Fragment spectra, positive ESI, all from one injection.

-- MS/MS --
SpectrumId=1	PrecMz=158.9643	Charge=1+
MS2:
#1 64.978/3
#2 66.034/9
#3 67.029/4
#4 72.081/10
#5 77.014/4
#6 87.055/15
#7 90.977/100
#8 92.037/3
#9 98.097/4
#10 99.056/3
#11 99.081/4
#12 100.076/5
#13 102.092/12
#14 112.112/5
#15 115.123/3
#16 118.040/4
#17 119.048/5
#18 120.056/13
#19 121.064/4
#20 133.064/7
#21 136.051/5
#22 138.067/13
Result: No annotation. RT = 7.1 min

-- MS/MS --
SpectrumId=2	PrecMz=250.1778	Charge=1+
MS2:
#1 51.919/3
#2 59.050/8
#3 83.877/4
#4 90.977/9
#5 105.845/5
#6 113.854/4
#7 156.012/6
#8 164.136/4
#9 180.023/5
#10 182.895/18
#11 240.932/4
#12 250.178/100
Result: Ion formula C13H25NNaO2+; adduct and structure open. Another ion of the same compound would help confirm this. RT = 7.0 min

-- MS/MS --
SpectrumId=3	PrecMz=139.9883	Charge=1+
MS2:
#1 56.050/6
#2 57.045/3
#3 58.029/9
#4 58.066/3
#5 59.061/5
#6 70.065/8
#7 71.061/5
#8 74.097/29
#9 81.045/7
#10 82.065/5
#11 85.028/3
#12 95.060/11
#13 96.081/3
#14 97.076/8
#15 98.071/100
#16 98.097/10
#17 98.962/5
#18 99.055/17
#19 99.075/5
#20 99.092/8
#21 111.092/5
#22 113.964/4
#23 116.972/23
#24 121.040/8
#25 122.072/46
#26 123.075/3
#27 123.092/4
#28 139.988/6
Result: Not annotated. RT = 7.1 min

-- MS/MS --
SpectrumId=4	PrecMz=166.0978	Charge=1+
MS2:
#1 56.050/4
#2 59.061/7 "C2H7N2+"
#3 83.061/9 "C4H7N2+ loss of C4H5NO"
#4 85.076/3
#5 107.060/8 "C6H7N2+ loss of C2H5NO"
#6 109.076/9 "C6H9N2+ loss of C2H3NO"
#7 111.092/4 "C6H11N2+ loss of C2HNO"
#8 120.081/3
#9 122.071/10 "C6H8N3+ loss of C2H4O"
#10 123.079/5
#11 124.087/100 "C6H10N3+ loss of C2H2O"
#12 125.071/8 "C6H9N2O+ loss of C2H3N"
#13 125.082/67
#14 126.103/3
#15 148.087/13 "C8H10N3+ loss of H2O"
#16 149.082/3
#17 150.103/6
#18 166.098/28 "C8H12N3O+ (precursor)"
Result: C8H12N3O+; most likely C8H11N3O as [M+H]+. No structure assigned. RT = 7.1 min.
Chance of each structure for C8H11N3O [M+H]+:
  N-(2,5-dimethylpyrimidin-4-yl)acetamide, CC(=O)Nc1nc(C)ncc1C (in silico) 0.09
  CC(=O)Nc1cnc(C)nc1C (in silico) 0.04
  CC(=O)Nc1nc(C)cnc1C (in silico) 0.04
  none of these 0.83

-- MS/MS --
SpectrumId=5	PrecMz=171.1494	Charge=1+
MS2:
#1 58.066/3
#2 59.061/5 "C2H7N2+"
#3 60.045/5 "C2H6NO+"
#4 72.045/13 "C3H6NO+ loss of C6H13N"
#5 72.081/11 "C4H10N+ loss of C5H9NO"
#6 74.060/3
#7 85.076/4
#8 86.097/5 "C5H12N+ loss of C4H7NO"
#9 89.071/19 "C3H9N2O+ loss of C6H10"
#10 95.086/4 "C7H11+ loss of C2H8N2O"
#11 100.112/100 "C6H14N+ loss of C3H5NO"
#12 101.116/4
#13 109.102/3
#14 111.092/4 "C6H11N2+ loss of C3H8O"
#15 113.108/9 "C6H13N2+ loss of C3H6O"
#16 126.103/3
#17 128.144/15 "C8H18N+ loss of HNCO"
#18 130.062/7
#19 132.056/3
#20 149.941/3
#21 154.134/6
#22 171.149/19 "C9H19N2O+ (precursor)"
Result: C9H19N2O+; most likely C9H18N2O as [M+H]+. No structure assigned. RT = 7.0 min.
Chance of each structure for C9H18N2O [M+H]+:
  3-amino-N-cyclohexylpropanamide, NCCC(=O)NC1CCCCC1 0.04
  1-Cyclohexyl-3-ethylurea, CCNC(=O)NC1CCCCC1 0.04
  2-amino-N-cyclohexylpropanamide, CC(N)C(=O)NC1CCCCC1 0.03
  none of these 0.89

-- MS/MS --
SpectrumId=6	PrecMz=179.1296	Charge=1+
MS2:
#1 68.050/5 "C4H6N+"
#2 70.065/3
#3 95.060/25 "C5H7N2+ loss of C4H8N2"
#4 96.056/5 "C4H6N3+ loss of C5H9N"
#5 97.076/6 "C5H9N2+ loss of C4H6N2"
#6 110.071/6 "C5H8N3+ loss of C4H7N"
#7 111.092/3
#8 116.972/4
#9 120.056/5 "C6H6N3+ loss of C3H9N"
#10 122.071/4
#11 123.081/4
#12 135.117/8
#13 136.087/6 "C7H10N3+ loss of C2H5N"
#14 137.083/100 "C6H9N4+ loss of C3H6"
#15 138.067/4
#16 138.086/9
#17 138.103/8 "C7H12N3+ loss of C2H3N"
#18 139.098/7 "C6H11N4+ loss of C3H4"
#19 161.082/6
#20 179.129/8 "C9H15N4+ (precursor)"
Result: C9H15N4+; most likely C9H14N4 as [M+H]+. No structure assigned. RT = 7.3 min

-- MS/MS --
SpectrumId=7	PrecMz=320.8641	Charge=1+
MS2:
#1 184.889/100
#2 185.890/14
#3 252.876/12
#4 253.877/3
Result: Likely inorganic or metal-containing ion. RT = 7.2 min

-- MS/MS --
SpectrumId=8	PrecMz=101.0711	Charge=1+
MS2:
#1 58.066/3
#2 59.061/100 "C2H7N2+ loss of C2H2O"
#3 60.045/11 "C2H6NO+ loss of C2H3N"
#4 74.097/5
#5 101.071/7 "C4H9N2O+ (precursor)"
Result: C4H9N2O+; most likely C4H8N2O as [M+H]+. No structure assigned. RT = 7.3 min

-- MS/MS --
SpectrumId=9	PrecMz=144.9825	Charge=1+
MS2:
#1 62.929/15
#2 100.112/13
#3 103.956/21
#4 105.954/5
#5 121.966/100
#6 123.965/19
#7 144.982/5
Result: Likely inorganic or metal-containing ion. RT = 7.2 min

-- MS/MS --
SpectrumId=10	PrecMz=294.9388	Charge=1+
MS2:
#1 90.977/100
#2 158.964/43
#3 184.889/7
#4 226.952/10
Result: Likely inorganic or metal-containing ion. RT = 7.3 min

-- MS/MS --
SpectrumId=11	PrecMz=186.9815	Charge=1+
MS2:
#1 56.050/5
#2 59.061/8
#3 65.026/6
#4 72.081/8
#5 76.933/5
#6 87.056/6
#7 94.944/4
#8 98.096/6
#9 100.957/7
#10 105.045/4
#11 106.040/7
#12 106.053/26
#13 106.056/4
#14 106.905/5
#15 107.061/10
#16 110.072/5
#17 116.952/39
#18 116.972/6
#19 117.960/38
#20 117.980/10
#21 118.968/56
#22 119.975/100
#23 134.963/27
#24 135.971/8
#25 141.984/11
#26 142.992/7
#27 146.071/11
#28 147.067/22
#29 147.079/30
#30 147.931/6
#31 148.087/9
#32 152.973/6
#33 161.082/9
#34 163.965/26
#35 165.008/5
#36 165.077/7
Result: Likely inorganic or metal-containing ion. RT = 7.2 min

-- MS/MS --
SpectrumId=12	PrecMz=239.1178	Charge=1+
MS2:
#1 60.045/3 "C2H6NO+"
#2 69.070/4 "C5H9+"
#3 73.029/5
#4 80.050/3 "C5H6N+"
#5 83.086/3
#6 89.060/19
#7 90.977/12
#8 91.888/2
#9 93.070/2 "C7H9+"
#10 94.065/3 "C6H8N+"
#11 100.112/9
#12 102.952/2
#13 118.065/10 "C8H8N+"
#14 120.056/2
#15 123.081/11 "C8H11O+"
#16 126.128/3
#17 130.065/2 "C9H8N+"
#18 133.086/9
#19 135.117/3
#20 146.060/33 "C9H8NO+ loss of C6H7N"
#21 147.068/27 "C9H9NO+•"
#22 148.071/2
#23 160.076/7 "C10H10NO+ loss of C5H5N"
#24 167.036/2
#25 167.154/2
#26 181.085/2
#27 182.061/2 "C12H8NO+ loss of C3H7N"
#28 195.123/3
#29 198.092/6 "C13H12NO+ loss of C2H3N"
#30 198.222/4
#31 199.096/2
#32 200.094/3
#33 205.044/2
#34 211.123/6 "C14H15N2+ loss of CO"
#35 224.095/2
#36 239.118/100 "C15H15N2O+ (precursor)"
Result: C15H15N2O+; most likely C15H14N2O as [M+H]+. No structure assigned. This scan alone may not settle the call. RT = 7.3 min.
Chance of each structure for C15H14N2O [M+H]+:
  1-methyl-3-(pyridin-4-ylmethyl)-3H-indol-2-one, CN1C(=O)C(Cc2ccncc2)c2ccccc21 0.08
  1-methyl-3-(pyridin-3-ylmethyl)-3H-indol-2-one, CN1C(=O)C(Cc2cccnc2)c2ccccc21 0.03
  none of these 0.89

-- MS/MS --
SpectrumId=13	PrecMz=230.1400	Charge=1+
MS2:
#1 51.031/5
#2 56.050/6 "C3H6N+"
#3 56.939/4
#4 69.071/7 "C5H9+"
#5 77.035/5
#6 81.045/7 "C4H5N2+"
#7 83.086/11 "C6H11+"
#8 95.086/13 "C7H11+"
#9 96.089/12
#10 97.101/6 "C7H13+"
#11 106.040/11 "C5H4N3+"
#12 109.102/7 "C8H13+"
#13 120.056/6 "C6H6N3+"
#14 121.973/9
#15 122.072/10 "C6H8N3+"
#16 126.104/6 "C6H12N3+"
#17 137.097/8
#18 145.123/6
#19 147.067/12 "C7H7N4+ loss of C5H9N"
#20 147.080/7 "C8H9N3+•"
#21 149.083/7 "C7H9N4+ loss of C5H7N"
#22 162.998/8
#23 165.963/8
#24 176.152/12
#25 184.889/37
#26 185.889/10
#27 187.099/9 "C10H11N4+ loss of C2H5N"
#28 188.094/13 "C9H10N5+ loss of C3H6"
#29 188.107/27 "C10H12N4+•"
#30 189.114/12 "C10H13N4+ loss of C2H3N"
#31 190.110/8
#32 212.165/17
#33 230.140/100 "C12H16N5+ (precursor)"
Result: Tentative composition C12H16N5+. Another ion of the same compound would help confirm this. RT = 7.3 min

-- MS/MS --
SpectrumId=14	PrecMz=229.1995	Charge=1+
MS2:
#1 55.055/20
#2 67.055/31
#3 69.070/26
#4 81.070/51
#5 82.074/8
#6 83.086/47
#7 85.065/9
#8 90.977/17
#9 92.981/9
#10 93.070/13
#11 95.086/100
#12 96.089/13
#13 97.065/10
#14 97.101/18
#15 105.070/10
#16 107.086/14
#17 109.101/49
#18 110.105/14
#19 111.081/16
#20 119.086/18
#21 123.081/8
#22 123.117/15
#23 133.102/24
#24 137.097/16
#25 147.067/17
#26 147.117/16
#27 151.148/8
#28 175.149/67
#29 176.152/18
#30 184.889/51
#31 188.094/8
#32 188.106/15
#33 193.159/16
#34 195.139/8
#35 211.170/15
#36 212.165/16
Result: Tentatively 13-aminotridec-8-enoic acid, NCCCCC=CCCCCCCC(=O)O or a related isomer (C13H25NO2, [M+H]+). The selected precursor is its M+1 isotope peak. RT = 7.1 min

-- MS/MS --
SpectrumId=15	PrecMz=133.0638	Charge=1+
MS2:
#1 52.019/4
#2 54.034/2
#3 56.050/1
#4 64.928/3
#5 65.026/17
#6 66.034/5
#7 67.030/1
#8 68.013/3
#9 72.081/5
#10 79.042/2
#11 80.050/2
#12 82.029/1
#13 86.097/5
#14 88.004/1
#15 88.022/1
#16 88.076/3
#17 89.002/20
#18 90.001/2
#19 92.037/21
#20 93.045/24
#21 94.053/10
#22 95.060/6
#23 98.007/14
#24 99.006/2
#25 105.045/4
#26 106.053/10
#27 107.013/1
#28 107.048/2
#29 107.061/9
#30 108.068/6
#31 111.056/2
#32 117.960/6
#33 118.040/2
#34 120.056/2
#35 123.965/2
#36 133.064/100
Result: Neutral losses: HCN to 106.053. Low-mass fragments fit 120.056 C6H6N3+, 118.040 C6H4N3+, 105.045 C6H5N2+, 93.045 C5H5N2+, 86.097 C5H12N+, 72.081 C4H10N+, 67.030 C3H3N2+, 66.034 C4H4N+, 56.050 C3H6N+. Often a marker: 86.097 (leucine or isoleucine immonium); isomers are possible. RT = 7.2 min

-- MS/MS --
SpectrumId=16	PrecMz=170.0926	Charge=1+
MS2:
#1 56.050/6 "C3H6N+"
#2 58.066/3
#3 59.061/22 "C2H7N2+"
#4 69.070/3
#5 70.065/5 "C4H8N+"
#6 72.045/8 "C3H6NO+ loss of C4H6N2O"
#7 72.081/15 "C4H10N+ loss of C3H2N2O2"
#8 83.061/16 "C4H7N2+ loss of C3H5NO2"
#9 83.086/3
#10 84.081/7 "C5H10N+ loss of C2H2N2O2"
#11 85.076/9 "C4H9N2+ loss of C3H3NO2"
#12 86.060/4
#13 86.097/6 "C5H12N+ loss of C2N2O2"
#14 89.071/14 "C3H9N2O+ loss of C4H3NO"
#15 97.076/6 "C5H9N2+ loss of C2H3NO2"
#16 98.071/16 "C4H8N3+ loss of C3H4O2"
#17 99.092/5 "C5H11N2+ loss of C2HNO2"
#18 100.112/100
#19 107.086/5
#20 109.065/7
#21 110.071/7 "C5H8N3+ loss of C2H4O2"
#22 111.044/15 "C6H7O2+ loss of CH5N3"
#23 111.092/45 "C6H11N2+ loss of CHNO2"
#24 113.108/21
#25 123.080/6
#26 124.087/22 "C6H10N3+ loss of CH2O2"
#27 125.071/6 "C6H9N2O+ loss of CH3NO"
#28 126.103/8 "C6H12N3+ loss of CO2"
#29 127.076/5
#30 128.082/5 "C5H10N3O+ loss of C2H2O"
#31 128.119/6
#32 128.144/7
#33 142.098/4
#34 152.118/4
#35 154.134/16
#36 170.092/5 "C7H12N3O2+ (precursor)"
Result: C7H12N3O2+; most likely C7H11N3O2 as [M+H]+. No structure assigned. RT = 7.3 min.
Chance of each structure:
  1-Methyl-L-histidine, Cn1cnc(CC(N)C(=O)O)c1 as [M+H]+ 0.06
  3-methylhistidine, C[n+]1c[nH]cc1CC(N)C(=O)O as [M+H]+ 0.06
  2-(1H-imidazol-5-ylmethylamino)propanoic acid, CC(NCc1cnc[nH]1)C(=O)O as [M+H]+ 0.04
  none of these 0.84

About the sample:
Species: Homo sapiens
Acquired on: Q Exactive
Preparation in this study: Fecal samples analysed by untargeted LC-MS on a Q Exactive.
Material: feces
Clinical group: inflammatory bowel disease
Dataset: IBD Stool Samples Metabolomics
